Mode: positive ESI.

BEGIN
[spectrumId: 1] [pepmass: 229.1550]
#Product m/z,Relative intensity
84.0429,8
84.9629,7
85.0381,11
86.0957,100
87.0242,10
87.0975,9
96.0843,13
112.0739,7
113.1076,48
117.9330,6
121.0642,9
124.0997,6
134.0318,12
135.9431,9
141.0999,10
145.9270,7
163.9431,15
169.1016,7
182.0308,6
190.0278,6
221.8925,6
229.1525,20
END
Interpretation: Best ion formula, uncertain: C11H21N2O3+. Likely class: Carboxylic acids and derivatives. Confidence 0.56. Retention time: 1.6 min.
Peak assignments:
  86.0957 C5H12N+
  113.1076 C6H13N2+
  121.0642 C8H9O+
  229.1525 precursor

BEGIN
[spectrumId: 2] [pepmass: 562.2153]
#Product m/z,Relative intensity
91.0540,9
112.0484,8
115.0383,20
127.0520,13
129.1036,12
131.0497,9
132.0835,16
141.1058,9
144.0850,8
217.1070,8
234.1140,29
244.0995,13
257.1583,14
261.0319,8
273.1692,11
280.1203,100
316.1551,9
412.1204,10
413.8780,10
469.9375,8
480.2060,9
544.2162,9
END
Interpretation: Best ion formula, uncertain: C24H36NO14+. This scan alone may not settle the call. Retention time: 1.2 min.

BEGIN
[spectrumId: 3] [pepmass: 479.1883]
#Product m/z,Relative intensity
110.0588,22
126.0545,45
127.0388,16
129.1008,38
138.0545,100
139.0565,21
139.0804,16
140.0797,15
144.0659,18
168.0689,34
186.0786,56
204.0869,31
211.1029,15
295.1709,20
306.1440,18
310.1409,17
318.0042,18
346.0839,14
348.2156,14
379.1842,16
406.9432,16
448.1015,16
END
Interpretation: Likely formula C19H30N2O12 ([M+H]+, ion C19H31N2O12+). Confidence 0.76. Retention time: 1.3 min.
Candidates, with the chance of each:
  (NAG)(NAM)-None, CC(=O)NC1C(OC2C(CO)OC(O)C(NC(C)=O)C2OC(C)C(=O)O)OC(CO)C(O)C1O as [M+H-H2O]+, p=15%
  (NAG)(anNAM)-None, CC(=O)NC1C(OC2C3COC(O3)C(NC(C)=O)C2OC(C)C(=O)O)OC(CO)C(O)C1O as [M+H]+, p=11%
  not listed, p=74%
Peak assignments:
  126.0545 C6H8NO2+
  127.0388 C6H7O3+
  138.0545 C7H8NO2+
  144.0659 C6H10NO3+
  168.0689 C11H8N2+•
  186.0786 C11H10N2O+•
  204.0869 C8H14NO5+
  306.1440 C17H22O5+•
  310.1409 C16H22O6+•

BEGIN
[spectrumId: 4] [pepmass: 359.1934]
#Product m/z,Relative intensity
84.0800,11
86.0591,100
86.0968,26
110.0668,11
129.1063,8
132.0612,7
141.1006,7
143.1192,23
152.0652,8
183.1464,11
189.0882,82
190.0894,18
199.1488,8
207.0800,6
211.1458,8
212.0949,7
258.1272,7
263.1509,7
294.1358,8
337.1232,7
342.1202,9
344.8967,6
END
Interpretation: Best ion formula, uncertain: C15H27N4O6+. This scan alone may not settle the call. Retention time: 1.2 min.

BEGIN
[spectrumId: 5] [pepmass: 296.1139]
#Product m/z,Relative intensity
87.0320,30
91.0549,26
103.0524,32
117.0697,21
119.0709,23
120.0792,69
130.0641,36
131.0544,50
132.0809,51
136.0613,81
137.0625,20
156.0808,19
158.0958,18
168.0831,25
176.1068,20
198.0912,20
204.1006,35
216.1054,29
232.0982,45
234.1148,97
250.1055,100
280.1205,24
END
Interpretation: The ion is C14H18NO6+. This scan alone may not settle the call. Retention time: 1.3 min.

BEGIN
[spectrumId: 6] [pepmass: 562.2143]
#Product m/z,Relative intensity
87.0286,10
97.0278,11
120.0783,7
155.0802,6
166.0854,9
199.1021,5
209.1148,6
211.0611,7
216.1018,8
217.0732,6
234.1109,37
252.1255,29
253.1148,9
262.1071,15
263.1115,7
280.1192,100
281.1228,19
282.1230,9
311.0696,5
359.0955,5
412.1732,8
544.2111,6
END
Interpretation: Best ion formula, uncertain: C24H36NO14+. This scan alone may not settle the call. Retention time: 1.3 min.

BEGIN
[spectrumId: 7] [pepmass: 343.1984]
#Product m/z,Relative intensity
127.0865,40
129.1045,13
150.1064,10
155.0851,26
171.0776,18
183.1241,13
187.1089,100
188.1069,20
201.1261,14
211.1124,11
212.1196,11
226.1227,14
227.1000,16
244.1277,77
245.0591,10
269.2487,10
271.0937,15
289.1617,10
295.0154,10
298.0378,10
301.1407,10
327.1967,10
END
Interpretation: The ion is C15H27N4O5+. This scan alone may not settle the call. Retention time: 1.3 min.

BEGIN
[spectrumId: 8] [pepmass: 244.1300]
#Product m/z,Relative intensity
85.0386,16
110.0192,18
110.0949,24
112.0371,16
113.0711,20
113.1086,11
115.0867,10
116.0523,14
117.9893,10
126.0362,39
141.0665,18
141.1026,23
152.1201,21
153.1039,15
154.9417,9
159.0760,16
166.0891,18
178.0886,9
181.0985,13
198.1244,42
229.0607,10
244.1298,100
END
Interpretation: The ion is C10H18N3O4+. This scan alone may not settle the call. Retention time: 1.1 min.

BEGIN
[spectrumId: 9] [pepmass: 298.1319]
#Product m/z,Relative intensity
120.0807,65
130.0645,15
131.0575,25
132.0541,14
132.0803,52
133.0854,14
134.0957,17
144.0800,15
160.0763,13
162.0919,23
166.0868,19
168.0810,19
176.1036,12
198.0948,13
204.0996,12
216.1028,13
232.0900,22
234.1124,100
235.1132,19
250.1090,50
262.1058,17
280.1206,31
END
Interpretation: Neutral losses: H2O to 280.1206. By mass alone: 166.0868 C9H12NO2+, 144.0800 C10H10N+, 134.0957 C9H12N+, 132.0803 C9H10N+, 130.0645 C9H8N+, 120.0807 C8H10N+. Ranked ion formulas (unconfirmed): C14H21ClN3O2+, score 0.48; C13H21N3O3P+, score 0.13. Retention time: 1.4 min.

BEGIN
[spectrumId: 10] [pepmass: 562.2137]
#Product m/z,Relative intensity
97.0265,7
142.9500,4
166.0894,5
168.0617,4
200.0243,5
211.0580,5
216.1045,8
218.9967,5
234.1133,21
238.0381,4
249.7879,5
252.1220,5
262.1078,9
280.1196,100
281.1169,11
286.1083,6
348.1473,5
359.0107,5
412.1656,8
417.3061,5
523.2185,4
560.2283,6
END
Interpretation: Best ion formula, uncertain: C24H36NO14+. This scan alone may not settle the call. Retention time: 1.3 min.

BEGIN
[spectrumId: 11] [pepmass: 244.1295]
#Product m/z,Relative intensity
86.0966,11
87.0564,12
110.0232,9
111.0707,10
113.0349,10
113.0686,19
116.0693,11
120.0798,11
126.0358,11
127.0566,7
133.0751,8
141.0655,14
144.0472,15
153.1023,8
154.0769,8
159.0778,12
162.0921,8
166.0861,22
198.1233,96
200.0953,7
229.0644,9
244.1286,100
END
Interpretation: Best ion formula, uncertain: C10H18N3O4+. Confidence 0.54. Retention time: 1.2 min.
Peak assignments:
  86.0966 C5H12N+
  110.0232 C5H4NO2+
  113.0349 C4H5N2O2+
  120.0798 C8H10N+
  133.0751 C8H9N2+
  141.0655 C6H9N2O2+
  153.1023 C8H13N2O+ (C2H5NO3 lost)
  166.0861 C9H12NO2+ (CH6N2O2 lost)
  198.1233 C9H16N3O2+ (CH2O2 lost)
  244.1286 precursor

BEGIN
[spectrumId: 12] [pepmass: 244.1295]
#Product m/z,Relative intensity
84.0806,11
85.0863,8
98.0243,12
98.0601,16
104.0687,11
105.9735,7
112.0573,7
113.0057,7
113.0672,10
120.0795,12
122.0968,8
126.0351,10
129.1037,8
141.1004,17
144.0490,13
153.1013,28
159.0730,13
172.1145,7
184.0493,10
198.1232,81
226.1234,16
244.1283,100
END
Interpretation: Likely formula C10H17N3O4 ([M+H]+, ion C10H18N3O4+). Likely class: Carboxylic acids and derivatives. Confidence 0.80. Retention time: 1.1 min.
Candidates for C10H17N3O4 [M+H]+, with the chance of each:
  O=CNCC(=O)NC(CO)CC1CCNC1=O, p=4%
  CC1C(=O)NCCN1C(=O)NC(C)(C)C(=O)O, p=4%
  2-amino-3-(2,3-dioxo-4-propylpiperazin-1-yl)propanoic acid, CCCN1CCN(CC(N)C(=O)O)C(=O)C1=O, p=4%
  not listed, p=88%
Peak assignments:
  84.0806 C5H10N+
  98.0243 C4H4NO2+
  98.0601 C5H8NO+
  122.0968 C8H12N+
  153.1013 C8H13N2O+ (C2H5NO3 lost)
  198.1232 C9H16N3O2+ (CH2O2 lost)
  244.1283 precursor

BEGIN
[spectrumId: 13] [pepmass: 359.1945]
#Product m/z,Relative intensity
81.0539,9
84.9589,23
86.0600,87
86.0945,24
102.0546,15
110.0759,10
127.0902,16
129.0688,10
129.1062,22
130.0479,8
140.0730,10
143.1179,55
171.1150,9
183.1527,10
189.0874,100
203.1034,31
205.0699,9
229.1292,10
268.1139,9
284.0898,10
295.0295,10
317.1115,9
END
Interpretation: Best ion formula, uncertain: C15H27N4O6+. This scan alone may not settle the call. Confidence 0.67. Retention time: 1.2 min.
Candidates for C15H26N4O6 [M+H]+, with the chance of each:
  CCC(C)C(NC(=O)CNC(=O)CNC(=O)C(C)NC(C)=O)C(=O)O (in silico), p=7%
  COC(=O)C(C)NC(=O)C(C)NC(=O)C(C)NC(=O)C(C)NC(C)=O, p=3%
  not listed, p=90%
Peak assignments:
  86.0600 C4H8NO+
  102.0546 C4H8NO2+
  129.0688 C10H9+
  143.1179 C7H15N2O+
  189.0874 C7H13N2O4+
  203.1034 C8H15N2O4+
  205.0699 C8H13O6+
  229.1292 C9H17N4O3+

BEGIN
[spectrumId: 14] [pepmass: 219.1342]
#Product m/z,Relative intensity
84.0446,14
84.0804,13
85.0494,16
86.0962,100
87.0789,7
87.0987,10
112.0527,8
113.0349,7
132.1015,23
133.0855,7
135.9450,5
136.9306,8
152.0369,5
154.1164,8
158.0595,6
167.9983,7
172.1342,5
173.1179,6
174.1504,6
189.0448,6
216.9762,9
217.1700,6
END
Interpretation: Likely formula C9H18N2O4 ([M+H]+, ion C9H19N2O4+). Likely class: Carboxylic acids and derivatives. Confidence 0.71. Retention time: 1.0 min.
Peak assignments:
  84.0446 C4H6NO+
  84.0804 C5H10N+
  86.0962 C5H12N+
  113.0349 C4H5N2O2+
  132.1015 C6H14NO2+ (C3H5NO2 lost)
  133.0855 C6H13O3+ (C3H6N2O lost)

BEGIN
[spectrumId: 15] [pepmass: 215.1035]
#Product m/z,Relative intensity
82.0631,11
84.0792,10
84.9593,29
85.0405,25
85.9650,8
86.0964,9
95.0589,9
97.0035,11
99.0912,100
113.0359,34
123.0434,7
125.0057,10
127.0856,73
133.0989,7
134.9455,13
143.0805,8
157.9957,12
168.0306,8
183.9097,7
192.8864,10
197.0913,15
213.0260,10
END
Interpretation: Likely formula C9H14N2O4 ([M+H]+, ion C9H15N2O4+). This scan alone may not settle the call. Confidence 0.79. Retention time: 1.3 min.
Peak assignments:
  86.0964 C5H12N+
  97.0035 C3HN2O2+
  99.0912 C5H11N2+
  123.0434 C7H7O2+ (C2H8N2O2 lost)
  127.0856 C6H11N2O+ (C3H4O3 lost)
  143.0805 C6H11N2O2+ (C3H4O2 lost)
  197.0913 C9H13N2O3+ (H2O lost)

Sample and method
Organism: Fusobacterium periodonticum
Mass spectrometer: maXis
Strain: Fusobacterium periodonticum 1_A_54/D10
Method: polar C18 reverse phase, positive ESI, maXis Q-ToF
Medium: fecal culture medium with bile salts
Extract: methanol
Material: bacterial culture
Time: 72 h anaerobic incubation
Title: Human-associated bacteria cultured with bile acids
